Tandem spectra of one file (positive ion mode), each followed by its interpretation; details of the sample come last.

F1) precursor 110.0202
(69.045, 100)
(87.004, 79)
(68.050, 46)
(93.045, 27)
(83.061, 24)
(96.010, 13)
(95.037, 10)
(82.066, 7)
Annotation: No confident formula. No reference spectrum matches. Eluted at 3.6 min.

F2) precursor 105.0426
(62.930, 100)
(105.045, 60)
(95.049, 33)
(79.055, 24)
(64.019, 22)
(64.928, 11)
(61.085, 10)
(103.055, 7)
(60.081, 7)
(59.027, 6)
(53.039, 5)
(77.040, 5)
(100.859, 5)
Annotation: No confident formula. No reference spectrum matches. Eluted at 3.6 min.

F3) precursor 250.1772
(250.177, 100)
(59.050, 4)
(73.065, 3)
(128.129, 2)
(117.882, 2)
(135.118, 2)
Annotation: Best ion formula, uncertain: C13H25NNaO2+. (p = 0.52). Eluted at 3.7 min.
Possible structures for C13H25NO2 [M+Na]+ (probability): Cyprodenate, CN(C)CCOC(=O)CCC1CCCCC1 (0.26); none of these (0.74)
Fragment ions: 59.050 = C3H7O+; 73.065 = C4H9O+; 135.118 = C10H15+; 250.177 = C13H25NNaO2+ (precursor)

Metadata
Mass spectrometer: q-exactive plus
Run details: run type: standard
Title: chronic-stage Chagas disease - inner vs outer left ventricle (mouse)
